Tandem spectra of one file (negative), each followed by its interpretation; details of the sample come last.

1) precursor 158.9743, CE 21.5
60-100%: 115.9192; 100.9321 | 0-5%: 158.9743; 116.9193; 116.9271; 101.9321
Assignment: Reads as inorganic or metal-containing ion. Elutes at 1114 s.

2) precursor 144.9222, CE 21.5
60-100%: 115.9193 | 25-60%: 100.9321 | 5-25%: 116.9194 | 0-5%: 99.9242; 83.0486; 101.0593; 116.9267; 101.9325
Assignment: Reads as inorganic or metal-containing ion. Elutes at 1114 s.

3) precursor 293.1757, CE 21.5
60-100%: 236.1047 [C13H16O4-•]; 221.1540 [C14H21O2-] | 25-60%: 293.1776 [precursor]; 70.9054 | 5-25%: 260.8776; 71.0123; 158.1420; 229.8740; 100.0605; 148.9275
Assignment: Ion C17H25O4-, likely [M-H]- of C17H26O4; structure open. This scan alone may not settle the call. Elutes at 1114 s.

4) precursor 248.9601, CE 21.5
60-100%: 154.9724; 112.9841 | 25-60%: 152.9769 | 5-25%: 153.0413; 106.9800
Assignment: Reads as inorganic or metal-containing ion. Elutes at 1114 s.

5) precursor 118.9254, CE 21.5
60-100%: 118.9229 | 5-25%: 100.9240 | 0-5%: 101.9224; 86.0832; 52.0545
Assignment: Reads as inorganic or metal-containing ion. The spectrum may be mixed. Elutes at 1115 s.

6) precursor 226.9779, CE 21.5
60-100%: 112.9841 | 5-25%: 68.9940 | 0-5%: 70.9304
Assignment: Reads as inorganic or metal-containing ion. This scan alone may not settle the call. Elutes at 1115 s.

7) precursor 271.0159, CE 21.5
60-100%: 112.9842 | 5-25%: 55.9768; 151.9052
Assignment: Reads as inorganic or metal-containing ion. This scan alone may not settle the call. Elutes at 1116 s.

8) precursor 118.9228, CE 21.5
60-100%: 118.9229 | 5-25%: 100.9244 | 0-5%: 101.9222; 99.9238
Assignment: Reads as inorganic or metal-containing ion. The spectrum may be mixed. Elutes at 1116 s.

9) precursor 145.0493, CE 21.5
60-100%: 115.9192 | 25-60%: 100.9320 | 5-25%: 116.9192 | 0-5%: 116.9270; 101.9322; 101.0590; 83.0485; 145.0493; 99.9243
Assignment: Reads as inorganic or metal-containing ion. The spectrum may be mixed. Elutes at 1116 s.

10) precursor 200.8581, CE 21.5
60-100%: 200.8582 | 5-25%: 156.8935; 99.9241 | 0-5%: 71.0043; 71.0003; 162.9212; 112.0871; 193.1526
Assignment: Reads as inorganic or metal-containing ion. This scan alone may not settle the call. Elutes at 1117 s.

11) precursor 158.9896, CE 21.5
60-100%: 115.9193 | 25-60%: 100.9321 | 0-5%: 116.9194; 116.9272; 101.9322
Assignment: Reads as inorganic or metal-containing ion. The spectrum may be mixed. Elutes at 1117 s.

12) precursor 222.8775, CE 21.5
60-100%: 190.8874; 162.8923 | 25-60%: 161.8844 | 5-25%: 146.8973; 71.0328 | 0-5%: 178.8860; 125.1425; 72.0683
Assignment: Reads as inorganic or metal-containing ion. Elutes at 1118 s.

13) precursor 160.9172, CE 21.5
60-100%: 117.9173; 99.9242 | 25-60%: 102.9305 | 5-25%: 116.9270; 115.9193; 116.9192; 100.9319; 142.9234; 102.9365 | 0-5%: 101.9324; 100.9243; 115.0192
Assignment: Reads as inorganic or metal-containing ion. The spectrum may be mixed. Elutes at 1118 s.

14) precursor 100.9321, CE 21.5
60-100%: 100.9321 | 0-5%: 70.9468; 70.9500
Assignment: Reads as inorganic or metal-containing ion. This scan alone may not settle the call. Elutes at 1118 s.

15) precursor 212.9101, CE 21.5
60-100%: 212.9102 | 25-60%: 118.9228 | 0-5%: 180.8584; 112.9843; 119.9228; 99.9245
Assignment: Reads as inorganic or metal-containing ion. Elutes at 1119 s.

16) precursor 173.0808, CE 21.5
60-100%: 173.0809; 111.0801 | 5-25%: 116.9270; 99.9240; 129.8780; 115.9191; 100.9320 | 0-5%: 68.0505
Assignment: Reads as inorganic or metal-containing ion. This scan alone may not settle the call. Elutes at 1119 s.

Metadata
Sample origin: Solanum lycopersicum
MS platform: Thermo Q Exactive Plus Orbitrap
Strain: Moneymaker
Material: roots
Extract: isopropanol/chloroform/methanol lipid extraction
Treatment: control (no waterlogging)
Method: C30 reversed phase, negative mode
Run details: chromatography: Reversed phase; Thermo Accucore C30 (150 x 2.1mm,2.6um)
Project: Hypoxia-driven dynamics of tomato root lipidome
